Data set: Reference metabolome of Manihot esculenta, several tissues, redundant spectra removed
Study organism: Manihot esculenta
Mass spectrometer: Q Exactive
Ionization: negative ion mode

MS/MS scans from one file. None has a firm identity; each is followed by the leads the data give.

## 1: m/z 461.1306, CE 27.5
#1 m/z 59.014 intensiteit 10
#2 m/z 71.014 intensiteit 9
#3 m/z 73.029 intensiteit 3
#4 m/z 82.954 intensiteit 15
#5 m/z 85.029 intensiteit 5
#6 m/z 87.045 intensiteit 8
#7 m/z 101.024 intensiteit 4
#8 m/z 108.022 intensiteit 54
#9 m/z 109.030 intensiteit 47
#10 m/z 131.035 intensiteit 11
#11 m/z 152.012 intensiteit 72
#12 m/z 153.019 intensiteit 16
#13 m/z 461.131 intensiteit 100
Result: [M-H]- of C19H26O13; a weak lead is CC1OC(OC2C(Oc3ccc(O)c(C(=O)O)c3)OC(CO)C(O)C2O)C(O)C(O)C1O or something close to it.
Assigned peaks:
- 59.014 C2H3O2-
- 71.014 C3H3O2-
- 73.029 C3H5O2-
- 85.029 C4H5O2-
- 87.045 C4H7O2-
- 101.024 C4H5O3-
- 108.022 C6H4O2-•
- 109.030 C6H5O2-
- 131.035 C5H7O4-
- 152.012 C7H4O4-•
- 153.019 C7H5O4-
- 461.131 precursor

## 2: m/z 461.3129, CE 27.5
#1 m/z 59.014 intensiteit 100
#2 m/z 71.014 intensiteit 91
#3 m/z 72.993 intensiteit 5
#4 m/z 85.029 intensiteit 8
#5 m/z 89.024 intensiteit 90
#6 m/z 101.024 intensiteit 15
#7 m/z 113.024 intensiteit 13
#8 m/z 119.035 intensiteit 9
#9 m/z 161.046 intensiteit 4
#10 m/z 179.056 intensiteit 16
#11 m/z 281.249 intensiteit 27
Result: Neutral losses: C6H12O6 to 281.249. Tentative formulas, best first: C24H45O8- (98% of fragment height); C25H41N4O4- (88% of fragment height). Under C24H45O8-: fragment formulas: 281.249 C18H33O2-, 179.056 C6H11O6-, 161.046 C6H9O5-, 119.035 C4H7O4-, 113.024 C5H5O3-, 101.024 C4H5O3-, 89.024 C3H5O3-, 85.029 C4H5O2-, 72.993 C2HO3-, 71.014 C3H3O2-, 59.014 C2H3O2-. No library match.

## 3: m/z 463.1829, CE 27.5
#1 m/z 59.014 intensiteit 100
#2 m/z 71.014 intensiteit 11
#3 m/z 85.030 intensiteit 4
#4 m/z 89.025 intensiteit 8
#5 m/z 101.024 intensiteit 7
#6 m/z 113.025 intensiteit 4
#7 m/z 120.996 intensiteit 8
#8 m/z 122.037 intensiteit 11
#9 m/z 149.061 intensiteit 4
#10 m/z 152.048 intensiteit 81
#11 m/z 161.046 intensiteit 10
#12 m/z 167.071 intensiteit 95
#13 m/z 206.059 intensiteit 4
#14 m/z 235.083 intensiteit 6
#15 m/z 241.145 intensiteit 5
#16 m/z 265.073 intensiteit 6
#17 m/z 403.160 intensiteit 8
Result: Fragments with one fitting formula: 167.071 C9H11O3-, 101.024 C4H5O3-, 89.025 C3H5O3-, 71.014 C3H3O2-, 59.014 C2H3O2-. No confident formula. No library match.

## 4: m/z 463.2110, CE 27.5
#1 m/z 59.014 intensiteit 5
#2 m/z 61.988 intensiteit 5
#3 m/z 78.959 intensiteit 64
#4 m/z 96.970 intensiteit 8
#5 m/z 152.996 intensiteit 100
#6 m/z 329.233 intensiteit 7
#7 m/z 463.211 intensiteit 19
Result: Likely formula C21H37O9P ([M-H]-, ion C21H36O9P-). Likely class: Glycerophospholipids.
Assigned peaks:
- 59.014 C2H3O2-
- 78.959 O3P-
- 96.970 H2O4P-
- 152.996 C3H6O5P-
- 329.233 C18H33O5-
- 463.211 precursor

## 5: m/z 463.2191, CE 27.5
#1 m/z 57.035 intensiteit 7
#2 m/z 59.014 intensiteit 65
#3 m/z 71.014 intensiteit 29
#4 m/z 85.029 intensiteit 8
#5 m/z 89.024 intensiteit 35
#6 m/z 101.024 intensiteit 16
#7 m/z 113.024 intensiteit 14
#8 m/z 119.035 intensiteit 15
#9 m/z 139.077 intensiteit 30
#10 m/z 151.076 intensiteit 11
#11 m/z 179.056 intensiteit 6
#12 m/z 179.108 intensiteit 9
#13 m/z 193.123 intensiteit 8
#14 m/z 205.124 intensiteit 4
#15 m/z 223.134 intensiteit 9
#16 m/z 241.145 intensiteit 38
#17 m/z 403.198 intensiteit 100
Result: Likely formula C19H32O9 ([M+CH3COO]-, ion C21H35O11-).
Assigned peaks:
- 57.035 C3H5O-
- 59.014 C2H3O2-
- 71.014 C3H3O2-
- 85.029 C4H5O2-
- 89.024 C3H5O3-
- 101.024 C4H5O3-
- 113.024 C5H5O3-
- 119.035 C4H7O4-
- 139.077 C8H11O2-
- 151.076 C9H11O2-
- 179.056 C6H11O6-
- 179.108 C11H15O2-
- 193.123 C12H17O2-
- 205.124 C13H17O2-
- 223.134 C13H19O3-
- 241.145 C13H21O4-
- 403.198 C19H31O9- (C2H4O2 lost)

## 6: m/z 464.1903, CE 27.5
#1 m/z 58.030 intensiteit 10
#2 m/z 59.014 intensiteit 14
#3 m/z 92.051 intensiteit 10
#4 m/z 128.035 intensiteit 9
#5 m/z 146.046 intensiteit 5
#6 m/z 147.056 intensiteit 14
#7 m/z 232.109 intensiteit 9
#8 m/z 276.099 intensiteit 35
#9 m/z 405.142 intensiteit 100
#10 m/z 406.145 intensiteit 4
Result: Fragments with one fitting formula: 128.035 C5H6NO3-, 92.051 C6H6N-, 59.014 C2H3O2-, 58.030 C2H4NO-. No confident formula. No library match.

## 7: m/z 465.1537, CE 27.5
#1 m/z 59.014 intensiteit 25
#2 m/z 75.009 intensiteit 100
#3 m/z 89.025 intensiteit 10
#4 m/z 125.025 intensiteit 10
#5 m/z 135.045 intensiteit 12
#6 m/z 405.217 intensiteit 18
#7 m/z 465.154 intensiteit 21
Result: Fragments with one fitting formula: 125.025 C6H5O3-, 89.025 C3H5O3-, 75.009 C2H3O3-, 59.014 C2H3O2-. Tentative formulas, best first: C20H26N4O7P- (80% of fragment height). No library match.

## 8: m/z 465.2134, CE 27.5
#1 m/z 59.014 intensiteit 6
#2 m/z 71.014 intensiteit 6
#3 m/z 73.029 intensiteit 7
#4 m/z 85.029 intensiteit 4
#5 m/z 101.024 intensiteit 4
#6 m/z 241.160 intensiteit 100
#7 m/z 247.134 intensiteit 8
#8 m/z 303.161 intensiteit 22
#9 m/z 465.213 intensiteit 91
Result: Best ion formula, uncertain: C24H33O9-.
Assigned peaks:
- 59.014 C2H3O2-
- 71.014 C3H3O2-
- 73.029 C3H5O2-
- 85.029 C4H5O2-
- 101.024 C4H5O3-
- 241.160 C17H21O-
- 247.134 C15H19O3-
- 303.161 C18H23O4-
- 465.213 precursor

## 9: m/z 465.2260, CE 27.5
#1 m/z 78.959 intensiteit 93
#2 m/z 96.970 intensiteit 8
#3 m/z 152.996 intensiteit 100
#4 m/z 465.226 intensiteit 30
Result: Likely the lipid LPA 18:2;O2 (C21H39O9P, [M-H]-).
Assigned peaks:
- 78.959 O3P-
- 96.970 H2O4P-
- 152.996 C3H6O5P-
- 465.226 precursor

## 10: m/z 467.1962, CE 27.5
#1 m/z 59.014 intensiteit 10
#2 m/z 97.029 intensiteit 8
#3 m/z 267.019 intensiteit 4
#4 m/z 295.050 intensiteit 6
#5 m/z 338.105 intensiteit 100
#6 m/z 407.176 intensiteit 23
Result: Neutral losses: C2H4O2 to 407.176. Fragments with one fitting formula: 97.029 C5H5O2-, 59.014 C2H3O2-. Tentative formulas, best first: C21H31N4O6S- (94% of fragment height). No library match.

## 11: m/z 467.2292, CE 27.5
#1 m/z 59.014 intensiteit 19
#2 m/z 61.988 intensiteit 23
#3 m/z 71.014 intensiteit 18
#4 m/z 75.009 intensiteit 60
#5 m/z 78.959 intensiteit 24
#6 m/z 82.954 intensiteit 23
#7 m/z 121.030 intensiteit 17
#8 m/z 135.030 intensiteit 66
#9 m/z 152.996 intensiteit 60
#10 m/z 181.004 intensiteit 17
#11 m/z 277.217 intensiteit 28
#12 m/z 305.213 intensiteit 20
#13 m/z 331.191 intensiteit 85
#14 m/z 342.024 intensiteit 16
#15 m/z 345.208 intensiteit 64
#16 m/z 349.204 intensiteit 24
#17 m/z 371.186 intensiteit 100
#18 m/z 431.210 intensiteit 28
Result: Fragments with one fitting formula: 75.009 C2H3O3-, 71.014 C3H3O2-, 59.014 C2H3O2-. No confident formula. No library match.

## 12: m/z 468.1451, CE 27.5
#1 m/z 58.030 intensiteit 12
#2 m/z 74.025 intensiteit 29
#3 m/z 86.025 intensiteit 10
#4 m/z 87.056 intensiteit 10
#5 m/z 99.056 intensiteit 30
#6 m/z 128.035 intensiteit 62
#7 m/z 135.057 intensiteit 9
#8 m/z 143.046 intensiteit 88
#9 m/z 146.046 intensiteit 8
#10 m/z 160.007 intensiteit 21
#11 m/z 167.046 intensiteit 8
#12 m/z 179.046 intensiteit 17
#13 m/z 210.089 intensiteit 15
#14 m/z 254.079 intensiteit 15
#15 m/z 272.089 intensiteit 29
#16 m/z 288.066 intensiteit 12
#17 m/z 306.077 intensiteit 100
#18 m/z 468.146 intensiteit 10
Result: [M-H]- of C20H27N3O8S; a weak lead is CC(C=O)C(SCC(NC(=O)CCC(N)C(=O)O)C(=O)NCC(=O)O)c1ccc(O)cc1 or something close to it.
Assigned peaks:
- 58.030 C2H4NO-
- 74.025 C2H4NO2-
- 86.025 C3H4NO2-
- 87.056 C3H7N2O-
- 99.056 C4H7N2O-
- 128.035 C5H6NO3-
- 135.057 C7H7N2O-
- 143.046 C5H7N2O3-
- 146.046 C5H8NO4-
- 160.007 C5H6NO3S-
- 167.046 C7H7N2O3-
- 179.046 C8H7N2O3-
- 210.089 C9H12N3O3-
- 254.079 C10H12N3O5-
- 272.089 C10H14N3O6-
- 468.146 precursor

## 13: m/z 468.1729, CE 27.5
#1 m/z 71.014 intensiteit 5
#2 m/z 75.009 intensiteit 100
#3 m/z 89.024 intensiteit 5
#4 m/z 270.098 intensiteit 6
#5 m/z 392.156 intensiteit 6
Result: Tentative formulas, best first: C18H30NO13- (100% of fragment height); C19H34NO8S2- (100% of fragment height). Under C18H30NO13-: assigned ions: 392.156 C16H26NO10-, 270.098 C12H16NO6-, 89.024 C3H5O3-, 75.009 C2H3O3-, 71.014 C3H3O2-. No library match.

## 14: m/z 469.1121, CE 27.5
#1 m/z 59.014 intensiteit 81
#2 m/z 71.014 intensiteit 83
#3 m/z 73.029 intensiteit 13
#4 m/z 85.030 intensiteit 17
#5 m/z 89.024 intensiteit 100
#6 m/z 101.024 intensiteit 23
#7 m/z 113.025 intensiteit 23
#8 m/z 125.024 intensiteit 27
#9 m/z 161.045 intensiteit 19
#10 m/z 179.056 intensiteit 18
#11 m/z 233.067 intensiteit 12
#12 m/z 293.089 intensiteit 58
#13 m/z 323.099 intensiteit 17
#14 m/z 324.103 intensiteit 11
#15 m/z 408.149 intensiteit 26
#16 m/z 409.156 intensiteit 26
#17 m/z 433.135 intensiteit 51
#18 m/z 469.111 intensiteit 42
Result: [M+Cl]- of C18H26O12; a weak lead is COc1cc(OC2OC(COC3OCC(O)(CO)C3O)C(O)C(O)C2O)ccc1O or something close to it.
Assigned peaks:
- 59.014 C2H3O2-
- 71.014 C3H3O2-
- 73.029 C3H5O2-
- 85.030 C4H5O2-
- 89.024 C3H5O3-
- 101.024 C4H5O3-
- 113.025 C5H5O3-
- 125.024 C6H5O3-
- 161.045 C6H9O5-
- 179.056 C6H11O6-
- 233.067 C9H13O7-
- 323.099 C12H19O10-
- 433.135 C18H25O12- (HCl lost)
- 469.111 precursor
Possible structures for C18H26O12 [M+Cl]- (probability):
- COc1cc(OC2OC(COC3OCC(O)(CO)C3O)C(O)C(O)C2O)ccc1O (0.12)
- COc1cc(OC2OC(COC3OCC(O)C(O)C3O)C(O)C(O)C2O)ccc1O (0.08)
- COc1cc(O)cc(OC2OC(COC3OCC(O)(CO)C3O)C(O)C(O)C2O)c1 (0.03)
- something else (0.77)

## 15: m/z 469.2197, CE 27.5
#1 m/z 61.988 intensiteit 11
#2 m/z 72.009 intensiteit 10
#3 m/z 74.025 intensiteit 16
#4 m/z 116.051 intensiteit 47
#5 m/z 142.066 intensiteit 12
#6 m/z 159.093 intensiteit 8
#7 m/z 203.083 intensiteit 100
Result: Fragments with one fitting formula: 159.093 C10H11N2-, 142.066 C10H8N-, 116.051 C8H6N-, 74.025 C2H4NO2-, 72.009 C2H2NO2-. Possible markers: 74.025 (glycinate). Tentative formulas, best first: C22H33N2O9- (96% of fragment height). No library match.

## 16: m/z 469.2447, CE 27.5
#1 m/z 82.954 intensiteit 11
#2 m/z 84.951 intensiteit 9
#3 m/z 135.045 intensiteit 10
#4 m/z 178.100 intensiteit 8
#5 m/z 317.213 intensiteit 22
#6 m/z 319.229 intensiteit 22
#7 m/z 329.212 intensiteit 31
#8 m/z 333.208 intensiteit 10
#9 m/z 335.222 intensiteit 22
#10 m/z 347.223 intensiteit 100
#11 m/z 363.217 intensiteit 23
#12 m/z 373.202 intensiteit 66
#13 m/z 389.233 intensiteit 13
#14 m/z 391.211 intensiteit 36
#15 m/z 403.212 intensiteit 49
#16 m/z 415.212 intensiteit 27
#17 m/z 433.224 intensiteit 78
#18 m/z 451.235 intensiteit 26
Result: Likely formula C24H38O9 ([M-H]-, ion C24H37O9-).
Assigned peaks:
- 135.045 C8H7O2-
- 317.213 C20H29O3-
- 329.212 C21H29O3-
- 333.208 C20H29O4-
- 335.222 C20H31O4-
- 347.223 C21H31O4-
- 363.217 C21H31O5-
- 373.202 C22H29O5- (C2H8O4 lost)
- 389.233 C23H33O5- (CH4O4 lost)
- 391.211 C22H31O6- (C2H6O3 lost)
- 403.212 C23H31O6- (CH6O3 lost)
- 415.212 C24H31O6- (3 H2O lost)
- 433.224 C24H33O7- (2 H2O lost)

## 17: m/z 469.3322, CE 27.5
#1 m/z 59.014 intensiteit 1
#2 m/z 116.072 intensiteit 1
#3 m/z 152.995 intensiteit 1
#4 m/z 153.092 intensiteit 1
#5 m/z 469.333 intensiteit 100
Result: Best ion formula, uncertain: C30H45O4-.

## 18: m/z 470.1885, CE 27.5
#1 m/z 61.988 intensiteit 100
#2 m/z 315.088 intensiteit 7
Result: No confident formula. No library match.

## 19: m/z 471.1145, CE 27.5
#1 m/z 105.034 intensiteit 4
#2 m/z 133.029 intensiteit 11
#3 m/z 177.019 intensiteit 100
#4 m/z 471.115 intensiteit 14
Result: [M-H]- of C20H24O13; a weak lead is O=c1ccc2cc(OC3OC(COC4OCC(O)(CO)C4O)C(O)C(O)C3O)c(O)cc2o1 or something close to it.
Assigned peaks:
- 105.034 C7H5O-
- 133.029 C8H5O2-
- 177.019 C9H5O4-
- 471.115 precursor
Possible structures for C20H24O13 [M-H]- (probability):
- O=c1ccc2cc(OC3OC(COC4OCC(O)(CO)C4O)C(O)C(O)C3O)c(O)cc2o1 (0.07)
- O=c1ccc2cc(O)c(OC3OC(COC4OCC(O)(CO)C4O)C(O)C(O)C3O)cc2o1 (0.04)
- something else (0.89)

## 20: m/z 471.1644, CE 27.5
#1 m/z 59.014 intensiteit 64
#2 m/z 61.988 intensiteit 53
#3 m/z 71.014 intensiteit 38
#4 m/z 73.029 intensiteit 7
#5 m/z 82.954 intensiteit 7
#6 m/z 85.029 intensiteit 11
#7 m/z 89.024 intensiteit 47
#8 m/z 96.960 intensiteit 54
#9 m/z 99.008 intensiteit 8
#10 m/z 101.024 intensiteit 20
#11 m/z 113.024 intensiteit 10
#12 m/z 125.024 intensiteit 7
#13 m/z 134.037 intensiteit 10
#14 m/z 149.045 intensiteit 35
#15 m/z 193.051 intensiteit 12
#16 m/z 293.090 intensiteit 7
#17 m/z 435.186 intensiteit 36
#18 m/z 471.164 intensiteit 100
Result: Fragments with one fitting formula: 149.045 C5H9O5-, 125.024 C6H5O3-, 113.024 C5H5O3-, 101.024 C4H5O3-, 99.008 C4H3O3-, 89.024 C3H5O3-, 85.029 C4H5O2-, 73.029 C3H5O2-, 71.014 C3H3O2-, 59.014 C2H3O2-. Possible markers: 113.024 (hexuronic acid or hexose fragment), 89.024 (lactate). No confident formula. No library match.

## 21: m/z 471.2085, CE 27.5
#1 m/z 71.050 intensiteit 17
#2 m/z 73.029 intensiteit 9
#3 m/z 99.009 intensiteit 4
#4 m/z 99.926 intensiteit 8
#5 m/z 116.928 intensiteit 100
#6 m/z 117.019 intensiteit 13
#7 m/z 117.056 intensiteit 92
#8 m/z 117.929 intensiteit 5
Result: Fragments with one fitting formula: 117.056 C5H9O3-, 117.019 C4H5O4-, 73.029 C3H5O2-, 71.050 C4H7O-. No confident formula. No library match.

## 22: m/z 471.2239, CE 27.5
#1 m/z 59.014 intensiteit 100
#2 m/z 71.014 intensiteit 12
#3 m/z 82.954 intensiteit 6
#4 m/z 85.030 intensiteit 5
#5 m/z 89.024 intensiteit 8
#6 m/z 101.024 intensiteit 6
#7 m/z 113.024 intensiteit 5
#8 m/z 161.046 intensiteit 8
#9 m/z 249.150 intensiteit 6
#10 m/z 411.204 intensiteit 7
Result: Likely formula C23H36O10 ([M-H]-, ion C23H35O10-).
Assigned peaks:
- 59.014 C2H3O2-
- 71.014 C3H3O2-
- 85.030 C4H5O2-
- 89.024 C3H5O3-
- 101.024 C4H5O3-
- 113.024 C5H5O3-
- 161.046 C6H9O5-

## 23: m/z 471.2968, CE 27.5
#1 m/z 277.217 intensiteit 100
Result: Likely formula C25H44O8 ([M-H]-, ion C25H43O8-).
Assigned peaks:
- 277.217 C18H29O2-

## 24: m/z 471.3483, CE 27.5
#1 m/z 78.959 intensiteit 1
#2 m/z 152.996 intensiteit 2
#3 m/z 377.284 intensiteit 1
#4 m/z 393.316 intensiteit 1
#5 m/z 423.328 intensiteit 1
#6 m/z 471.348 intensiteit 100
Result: Best ion formula, uncertain: C30H47O4-.

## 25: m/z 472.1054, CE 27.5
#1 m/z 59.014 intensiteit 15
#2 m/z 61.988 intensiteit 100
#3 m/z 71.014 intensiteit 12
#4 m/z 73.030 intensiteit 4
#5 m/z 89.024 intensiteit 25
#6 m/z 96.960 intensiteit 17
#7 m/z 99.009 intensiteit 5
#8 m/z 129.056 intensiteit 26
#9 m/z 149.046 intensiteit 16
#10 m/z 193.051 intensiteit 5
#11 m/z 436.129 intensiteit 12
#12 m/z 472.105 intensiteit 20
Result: Neutral losses: HCl to 436.129. Fragments with one fitting formula: 129.056 C6H9O3-, 89.024 C3H5O3-, 71.014 C3H3O2-, 59.014 C2H3O2-. Possible markers: 89.024 (lactate). Tentative formulas, best first: C15H26N3O10S2- (86% of fragment height). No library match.
